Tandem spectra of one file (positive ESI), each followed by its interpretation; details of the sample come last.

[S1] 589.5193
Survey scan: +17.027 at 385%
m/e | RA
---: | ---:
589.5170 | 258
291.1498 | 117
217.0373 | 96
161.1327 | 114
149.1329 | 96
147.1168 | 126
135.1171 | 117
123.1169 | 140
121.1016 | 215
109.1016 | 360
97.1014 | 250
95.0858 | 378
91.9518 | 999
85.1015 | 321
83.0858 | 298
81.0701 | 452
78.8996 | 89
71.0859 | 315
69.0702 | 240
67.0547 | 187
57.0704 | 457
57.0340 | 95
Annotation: Composition C38H69O4+; not identified further. Likely class: Glycerolipids. RT 1264 s. Energy setting: 27.5.
Peaks:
m/z 589.5170 precursor
m/z 161.1327 C12H17+
m/z 149.1329 C11H17+
m/z 147.1168 C11H15+
m/z 135.1171 C10H15+
m/z 123.1169 C9H15+
m/z 121.1016 C9H13+
m/z 109.1016 C8H13+
m/z 97.1014 C7H13+
m/z 95.0858 C7H11+
m/z 85.1015 C6H13+
m/z 83.0858 C6H11+
m/z 81.0701 C6H9+
m/z 71.0859 C5H11+
m/z 69.0702 C5H9+
m/z 67.0547 C5H7+
m/z 57.0704 C4H9+
m/z 57.0340 C3H5O+

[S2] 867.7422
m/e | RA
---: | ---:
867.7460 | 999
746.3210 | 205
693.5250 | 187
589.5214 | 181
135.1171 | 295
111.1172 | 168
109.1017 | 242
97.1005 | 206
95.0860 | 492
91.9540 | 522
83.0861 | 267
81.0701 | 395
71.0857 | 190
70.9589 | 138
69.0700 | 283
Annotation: Composition C54H100NaO6+; not identified further. Likely class: Glycerolipids. Another ion of the same compound would help confirm this. RT 1263 s. Energy setting: 27.5.
Peaks:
m/z 867.7460 precursor
m/z 135.1171 C10H15+
m/z 111.1172 C8H15+
m/z 109.1017 C8H13+
m/z 97.1005 C7H13+
m/z 95.0860 C7H11+
m/z 83.0861 C6H11+
m/z 81.0701 C6H9+
m/z 71.0857 C5H11+
m/z 69.0700 C5H9+

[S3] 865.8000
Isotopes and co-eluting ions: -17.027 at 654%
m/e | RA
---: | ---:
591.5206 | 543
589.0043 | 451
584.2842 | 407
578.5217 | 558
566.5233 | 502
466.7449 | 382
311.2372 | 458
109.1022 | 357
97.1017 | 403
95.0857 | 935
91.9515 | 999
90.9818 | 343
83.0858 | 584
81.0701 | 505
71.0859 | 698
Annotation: Composition C53H105N2O6+; not identified further. Another ion of the same compound would help confirm this. RT 1264 s. Energy setting: 27.5.
Peaks:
m/z 311.2372 C22H31O+
m/z 109.1022 C8H13+
m/z 97.1017 C7H13+
m/z 95.0857 C7H11+
m/z 83.0858 C6H11+
m/z 81.0701 C6H9+
m/z 71.0859 C5H11+

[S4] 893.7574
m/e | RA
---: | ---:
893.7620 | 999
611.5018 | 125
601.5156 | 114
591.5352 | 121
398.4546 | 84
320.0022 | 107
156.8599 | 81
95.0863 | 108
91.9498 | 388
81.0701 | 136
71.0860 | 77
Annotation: Ion formula probably C56H102NaO6+. RT 1263 s. Energy setting: 27.5.
Peaks:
m/z 893.7620 precursor
m/z 601.5156 C37H70NaO4+
m/z 95.0863 C7H11+
m/z 81.0701 C6H9+
m/z 71.0860 C5H11+

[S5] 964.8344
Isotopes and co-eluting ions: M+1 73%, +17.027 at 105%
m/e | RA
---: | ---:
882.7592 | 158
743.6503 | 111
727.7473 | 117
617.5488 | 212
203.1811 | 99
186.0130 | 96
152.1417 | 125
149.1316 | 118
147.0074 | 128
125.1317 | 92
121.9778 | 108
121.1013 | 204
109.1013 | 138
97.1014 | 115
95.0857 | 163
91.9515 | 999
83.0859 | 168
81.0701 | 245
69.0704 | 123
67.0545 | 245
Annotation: Ion formula probably C62H110NO6+. RT 1261 s. Energy setting: 27.5.
Peaks:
m/z 882.7592 C56H100NO6+ (loss of C6H10)
m/z 617.5488 C40H73O4+
m/z 203.1811 C15H23+
m/z 149.1316 C11H17+
m/z 125.1317 C9H17+
m/z 121.1013 C9H13+
m/z 109.1013 C8H13+
m/z 97.1014 C7H13+
m/z 95.0857 C7H11+
m/z 83.0859 C6H11+
m/z 81.0701 C6H9+
m/z 69.0704 C5H9+
m/z 67.0545 C5H7+

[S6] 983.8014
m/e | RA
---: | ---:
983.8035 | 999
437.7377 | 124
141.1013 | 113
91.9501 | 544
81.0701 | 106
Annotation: Composition C63H108NaO6+; not identified further. A better scan would help confirm this. RT 1264 s. Energy setting: 27.5.

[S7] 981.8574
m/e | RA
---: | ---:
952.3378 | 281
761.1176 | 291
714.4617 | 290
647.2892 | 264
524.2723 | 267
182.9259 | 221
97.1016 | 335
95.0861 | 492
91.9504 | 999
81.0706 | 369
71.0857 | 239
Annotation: Ion formula probably C62H113N2O6+. Another ion of the same compound would help confirm this. Much of the strong signal is not assigned to this ion. RT 1264 s. Energy setting: 27.5.

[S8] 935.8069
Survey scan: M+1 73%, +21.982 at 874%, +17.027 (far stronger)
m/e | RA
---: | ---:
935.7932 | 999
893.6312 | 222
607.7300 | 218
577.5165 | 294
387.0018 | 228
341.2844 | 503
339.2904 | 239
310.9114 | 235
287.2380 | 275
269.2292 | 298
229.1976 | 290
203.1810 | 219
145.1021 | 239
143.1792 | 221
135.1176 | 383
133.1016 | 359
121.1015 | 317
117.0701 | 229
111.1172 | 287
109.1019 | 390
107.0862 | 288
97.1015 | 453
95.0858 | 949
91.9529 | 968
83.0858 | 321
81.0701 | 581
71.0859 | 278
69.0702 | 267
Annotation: Ion formula probably C61H107O6+. A better scan would help confirm this. RT 1261 s. Energy setting: 27.5.
Peaks:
m/z 577.5165 C37H69O4+
m/z 341.2844 C24H37O+
m/z 339.2904 C21H39O3+
m/z 287.2380 C20H31O+
m/z 269.2292 C20H29+
m/z 229.1976 C17H25+
m/z 203.1810 C15H23+
m/z 145.1021 C11H13+
m/z 143.1792 C10H23+
m/z 135.1176 C10H15+
m/z 133.1016 C10H13+
m/z 121.1015 C9H13+
m/z 117.0701 C9H9+
m/z 111.1172 C8H15+
m/z 109.1019 C8H13+
m/z 107.0862 C8H11+
m/z 97.1015 C7H13+
m/z 95.0858 C7H11+
m/z 83.0858 C6H11+
m/z 81.0701 C6H9+
m/z 71.0859 C5H11+
m/z 69.0702 C5H9+

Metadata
Acquired on: Thermo Q Exactive Orbitrap
Sample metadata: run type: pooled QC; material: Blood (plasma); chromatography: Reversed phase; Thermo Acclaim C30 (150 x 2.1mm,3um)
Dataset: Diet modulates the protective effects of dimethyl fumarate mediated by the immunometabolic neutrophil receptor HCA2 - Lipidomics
